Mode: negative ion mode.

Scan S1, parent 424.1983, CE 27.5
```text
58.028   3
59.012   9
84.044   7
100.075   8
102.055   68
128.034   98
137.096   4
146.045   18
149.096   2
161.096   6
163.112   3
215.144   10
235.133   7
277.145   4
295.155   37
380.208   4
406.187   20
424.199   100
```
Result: The ion is C21H30NO8-.

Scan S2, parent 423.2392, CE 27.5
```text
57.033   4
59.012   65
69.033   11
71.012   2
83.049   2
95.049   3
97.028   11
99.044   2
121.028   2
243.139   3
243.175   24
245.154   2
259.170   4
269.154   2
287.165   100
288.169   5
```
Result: Ion C23H35O7-, likely [M-H]- of C23H36O7; structure open.
Peak formulas, by exact mass: 287.165 C18H23O3-; 259.170 C17H23O2-; 243.175 C17H23O-

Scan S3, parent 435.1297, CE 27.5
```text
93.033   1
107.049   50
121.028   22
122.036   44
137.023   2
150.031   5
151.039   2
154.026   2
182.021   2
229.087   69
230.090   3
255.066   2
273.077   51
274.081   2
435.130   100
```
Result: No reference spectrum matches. Formula: undetermined. Losses from the precursor: C6H10O5 to 273.077. By mass alone: 150.031 C6H4N3O2-, 122.036 C5H4N3O-.

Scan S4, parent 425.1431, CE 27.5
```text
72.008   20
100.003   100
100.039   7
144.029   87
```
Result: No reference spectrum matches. Formula: undetermined.

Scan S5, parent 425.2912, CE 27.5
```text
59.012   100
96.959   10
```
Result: Ion C24H41O6-, likely [M-H]- of C24H42O6; structure open.

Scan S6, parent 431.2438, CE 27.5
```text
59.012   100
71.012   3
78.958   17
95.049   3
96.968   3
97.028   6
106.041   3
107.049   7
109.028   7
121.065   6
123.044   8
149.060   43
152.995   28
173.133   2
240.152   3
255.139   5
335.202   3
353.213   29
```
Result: Ion C25H35O6-, likely [M-H]- of C25H36O6; structure open.

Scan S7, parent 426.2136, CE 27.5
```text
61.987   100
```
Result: Tentative composition C21H32NO8-.

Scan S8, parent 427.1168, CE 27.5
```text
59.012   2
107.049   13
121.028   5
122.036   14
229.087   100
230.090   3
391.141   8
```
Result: Tentative composition C20H24ClO8-.
Peak formulas, by exact mass: 391.141 C20H23O8-; 229.087 C14H13O3-

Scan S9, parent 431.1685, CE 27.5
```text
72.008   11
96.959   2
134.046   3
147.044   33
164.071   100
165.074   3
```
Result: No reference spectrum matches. Formula: undetermined.

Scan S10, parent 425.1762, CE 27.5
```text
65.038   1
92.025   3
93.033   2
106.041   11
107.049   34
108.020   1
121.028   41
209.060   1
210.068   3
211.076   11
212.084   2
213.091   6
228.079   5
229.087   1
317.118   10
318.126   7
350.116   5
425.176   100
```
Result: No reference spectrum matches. Formula candidates: C21H25N6O2S- (score 0.10, explains 91%). By mass alone: 106.041 C5H4N3-, 92.025 C4H2N3-.

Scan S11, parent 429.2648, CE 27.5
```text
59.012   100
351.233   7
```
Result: Ion C26H37O5-, likely [M-H]- of C26H38O5; structure open.

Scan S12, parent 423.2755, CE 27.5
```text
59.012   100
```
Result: Tentative composition C24H39O6-.

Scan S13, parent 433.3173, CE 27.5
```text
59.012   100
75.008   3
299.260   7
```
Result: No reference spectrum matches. Formula candidates: C24H41N4O3- (score 0.09, explains 88%).

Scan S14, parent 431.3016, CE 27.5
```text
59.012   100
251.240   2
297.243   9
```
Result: Ion C23H43O7-, likely [M-H]- of C23H44O7; structure open.

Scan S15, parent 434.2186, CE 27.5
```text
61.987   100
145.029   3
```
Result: Tentative composition C23H32NO7-.

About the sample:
Species named by the depositors: Marchantia polymorpha
Mass spectrometer: Q Exactive
Project: Reference metabolome of Marchantia polymorpha, several tissues, redundant spectra removed
